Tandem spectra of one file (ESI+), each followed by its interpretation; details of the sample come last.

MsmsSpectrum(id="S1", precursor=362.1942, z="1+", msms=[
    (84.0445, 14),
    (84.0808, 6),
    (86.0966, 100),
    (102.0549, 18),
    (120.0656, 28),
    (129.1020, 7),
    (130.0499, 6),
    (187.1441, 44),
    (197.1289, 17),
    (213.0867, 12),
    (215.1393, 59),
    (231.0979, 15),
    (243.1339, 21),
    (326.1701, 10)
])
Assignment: [M+H]+ of C15H27N3O7; a weak lead is Leu-Thr-Glu, CC(C)CC(N)C(=O)NC(C(=O)NC(CCC(=O)O)C(=O)O)C(C)O or something close to it. tR 0.6 min.
Annotated peaks: 84.0445 C4H6NO+; 84.0808 C5H10N+; 86.0966 C5H12N+; 102.0549 C4H8NO2+; 120.0656 C4H10NO3+; 129.1020 C6H13N2O+; 130.0499 C5H8NO3+; 187.1441 C9H19N2O2+ loss of C6H9NO5; 197.1289 C10H17N2O2+ loss of C5H11NO5; 213.0867 C9H13N2O4+ loss of C6H15NO3; 215.1393 C10H19N2O3+ loss of C5H9NO4; 231.0979 C9H15N2O5+ loss of C6H13NO2; 243.1339 C11H19N2O4+ loss of C4H9NO3
Possible structures for C15H27N3O7 [M+H]+ (probability): Leu-Glu-Thr, CC(C)CC(N)C(=O)NC(CCC(=O)O)C(=O)NC(C(=O)O)C(C)O: 0.09; Ile-Glu-Thr, CCC(C)C(N)C(=O)NC(CCC(=O)O)C(=O)NC(C(=O)O)C(C)O: 0.05; Leu-Thr-Glu, CC(C)CC(N)C(=O)NC(C(=O)NC(CCC(=O)O)C(=O)O)C(C)O: 0.04; other: 0.82

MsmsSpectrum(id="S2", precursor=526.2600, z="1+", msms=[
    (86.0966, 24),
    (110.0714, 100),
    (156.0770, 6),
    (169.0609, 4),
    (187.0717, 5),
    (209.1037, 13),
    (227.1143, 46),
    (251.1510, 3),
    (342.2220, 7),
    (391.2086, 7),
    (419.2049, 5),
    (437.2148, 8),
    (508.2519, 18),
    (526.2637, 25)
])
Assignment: Fragments with one fitting formula: 156.0770 C6H10N3O2+, 110.0714 C5H8N3+, 86.0966 C5H12N+. Commonly read as 110.0714 (histidine immonium), 86.0966 (leucine or isoleucine immonium), though other structures fit. No confident formula. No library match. tR 0.6 min.

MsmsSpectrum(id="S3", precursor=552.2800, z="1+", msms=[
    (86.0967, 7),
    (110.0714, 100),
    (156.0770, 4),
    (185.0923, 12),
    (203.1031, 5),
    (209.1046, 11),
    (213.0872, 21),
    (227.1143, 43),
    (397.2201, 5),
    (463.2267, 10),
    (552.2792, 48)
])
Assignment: Tentative composition C24H38N7O8+. Likely class: Polypeptides. tR 1.5 min.
Annotated peaks: 86.0967 C5H12N+; 110.0714 C5H8N3+; 156.0770 C6H10N3O2+; 185.0923 C8H13N2O3+; 203.1031 C8H15N2O4+; 209.1046 C11H15NO3+•; 213.0872 C9H13N2O4+; 227.1143 C9H15N4O3+; 397.2201 C17H29N6O5+ loss of C7H9NO3; 552.2792 C24H38N7O8+ (precursor)

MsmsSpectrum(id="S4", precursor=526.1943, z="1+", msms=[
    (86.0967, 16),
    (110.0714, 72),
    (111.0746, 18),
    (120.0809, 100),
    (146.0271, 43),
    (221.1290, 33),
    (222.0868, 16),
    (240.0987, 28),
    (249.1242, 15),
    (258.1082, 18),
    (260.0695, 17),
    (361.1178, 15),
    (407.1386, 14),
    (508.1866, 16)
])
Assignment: Fragments with one fitting formula: 120.0809 C8H10N+, 110.0714 C5H8N3+, 86.0967 C5H12N+. Commonly read as 120.0809 (phenylalanine immonium), 110.0714 (histidine immonium), 86.0967 (leucine or isoleucine immonium), though other structures fit. No confident formula. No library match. tR 1.9 min.

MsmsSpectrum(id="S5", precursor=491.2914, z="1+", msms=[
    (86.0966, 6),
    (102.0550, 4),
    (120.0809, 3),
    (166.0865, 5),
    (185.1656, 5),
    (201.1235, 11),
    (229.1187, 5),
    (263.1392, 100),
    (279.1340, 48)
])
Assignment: Formula candidates: C30H39N2O4+ (score 0.71, explains 93%). If right, neutral C30H38N2O4, [M+H]+. If C30H39N2O4+: assigned ions: 279.1340 C14H19N2O4+, 263.1392 C14H19N2O3+, 229.1187 C10H17N2O4+, 201.1235 C9H17N2O3+, 185.1656 C10H21N2O+, 166.0865 C9H12NO2+, 86.0966 C5H12N+. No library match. tR 2.2 min.

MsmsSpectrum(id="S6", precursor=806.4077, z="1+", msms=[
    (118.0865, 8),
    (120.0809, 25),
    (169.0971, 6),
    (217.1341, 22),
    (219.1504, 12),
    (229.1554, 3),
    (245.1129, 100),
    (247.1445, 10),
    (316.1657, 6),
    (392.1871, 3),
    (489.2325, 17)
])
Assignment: [M+H]+ of C41H55N7O10; a weak lead is CC(NC(=O)C(NC(=O)C(N)Cc1ccccc1)C(C)C)C(=O)N1CCCC1C(=O)NC(Cc1ccccc1)C(=O)N1CCCC1C(=O)NC(CCC(=O)O)C(=O)O or something close to it. tR 2.8 min.
Annotated peaks: 118.0865 C5H12NO2+; 120.0809 C8H10N+; 169.0971 C8H13N2O2+; 217.1341 C13H17N2O+; 219.1504 C13H19N2O+; 245.1129 C10H17N2O5+; 247.1445 C14H19N2O2+; 316.1657 C17H22N3O3+
Possible structures for C41H55N7O10 [M+H]+ (probability): CC(NC(=O)C(NC(=O)C(N)Cc1ccccc1)C(C)C)C(=O)N1CCCC1C(=O)NC(Cc1ccccc1)C(=O)N1CCCC1C(=O)NC(CCC(=O)O)C(=O)O: 0.24; other: 0.76

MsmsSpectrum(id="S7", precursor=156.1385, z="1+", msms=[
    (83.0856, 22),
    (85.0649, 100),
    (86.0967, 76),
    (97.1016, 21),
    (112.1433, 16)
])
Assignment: C9H18NO+; most likely C9H17NO as [M+H]+. No structure assigned. tR 2.9 min.
Annotated peaks: 83.0856 C6H11+ loss of C3H7NO; 85.0649 C5H9O+ loss of C4H9N; 86.0967 C5H12N+ loss of C4H6O; 97.1016 C7H13+ loss of C2H5NO

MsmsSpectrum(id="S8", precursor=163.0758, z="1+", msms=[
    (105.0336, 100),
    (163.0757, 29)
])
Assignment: C10H11O2+; most likely C10H10O2 as [M+H]+. No structure assigned. This scan alone may not settle the call. tR 5.2 min.
Annotated peaks: 105.0336 C7H5O+ loss of C3H6O; 163.0757 C10H11O2+ (precursor)
Possible structures for C10H10O2 [M+H]+ (probability): Allyl benzoate, C=CCOC(=O)c1ccccc1: 0.32; Benzoylacetone, CC(=O)CC(=O)c1ccccc1: 0.19; 1-(7-methoxycyclohepta-1,3,4,6-tetraen-1-yl)ethanone, COC1=CC=C=CC=C1C(C)=O: 0.12; other: 0.37

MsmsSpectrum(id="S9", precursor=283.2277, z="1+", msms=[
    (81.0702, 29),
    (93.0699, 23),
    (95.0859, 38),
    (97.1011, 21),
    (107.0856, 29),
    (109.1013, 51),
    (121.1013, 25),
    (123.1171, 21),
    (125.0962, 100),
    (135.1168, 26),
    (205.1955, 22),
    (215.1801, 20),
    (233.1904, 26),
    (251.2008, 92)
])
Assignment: Tentatively the lipid FA 16:2;O methyl ester (C17H30O3, [M+H]+). tR 5.5 min.
Annotated peaks: 81.0702 C6H9+; 93.0699 C7H9+ loss of C10H22O3; 95.0859 C7H11+ loss of C10H20O3; 97.1011 C7H13+ loss of C10H18O3; 107.0856 C8H11+ loss of C9H20O3; 109.1013 C8H13+ loss of C9H18O3; 121.1013 C9H13+ loss of C8H18O3; 123.1171 C9H15+ loss of C8H16O3; 125.0962 C8H13O+ loss of C9H18O2; 135.1168 C10H15+ loss of C7H16O3; 205.1955 C15H25+ loss of C2H6O3; 215.1801 C16H23+ loss of CH8O3; 233.1904 C16H25O+ loss of CH6O2; 251.2008 C16H27O2+ loss of CH4O

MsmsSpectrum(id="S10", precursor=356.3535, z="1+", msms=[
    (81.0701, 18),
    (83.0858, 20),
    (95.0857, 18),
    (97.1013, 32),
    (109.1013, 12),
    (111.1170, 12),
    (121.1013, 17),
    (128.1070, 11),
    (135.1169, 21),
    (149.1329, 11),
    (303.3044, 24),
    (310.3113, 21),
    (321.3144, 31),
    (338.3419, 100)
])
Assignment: C22H46NO2+; most likely C22H45NO2 as [M+H]+. No structure assigned. tR 5.6 min.
Annotated peaks: 81.0701 C6H9+; 83.0858 C6H11+; 95.0857 C7H11+; 97.1013 C7H13+; 109.1013 C8H13+; 111.1170 C8H15+; 121.1013 C9H13+; 128.1070 C7H14NO+; 135.1169 C10H15+; 149.1329 C11H17+; 303.3044 C22H39+ loss of 2 H2O + NH3; 310.3113 C20H40NO+ loss of C2H6O; 338.3419 C22H44NO+ loss of H2O

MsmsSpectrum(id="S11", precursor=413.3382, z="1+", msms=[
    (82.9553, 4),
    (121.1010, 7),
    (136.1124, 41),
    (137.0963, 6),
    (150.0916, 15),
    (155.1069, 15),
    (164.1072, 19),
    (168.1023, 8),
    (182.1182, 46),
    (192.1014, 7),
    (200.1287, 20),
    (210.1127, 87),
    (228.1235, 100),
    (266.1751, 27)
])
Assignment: Tentative composition C23H45N2O4+. This scan alone may not settle the call. tR 5.7 min.
Annotated peaks: 121.1010 C9H13+; 136.1124 C9H14N+; 137.0963 C9H13O+; 150.0916 C9H12NO+; 155.1069 C9H15O2+; 164.1072 C10H14NO+; 168.1023 C9H14NO2+; 182.1182 C10H16NO2+; 192.1014 C11H14NO2+; 200.1287 C10H18NO3+; 210.1127 C11H16NO3+; 228.1235 C11H18NO4+ loss of C12H27N

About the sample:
The study covers: Pseudomonas, Bacillus
Instrument: Q Exactive
Run details: genotype: wild type; time: 24 h; medium: LB agar
Dataset: Pseud Bac timecourse 2
Accession: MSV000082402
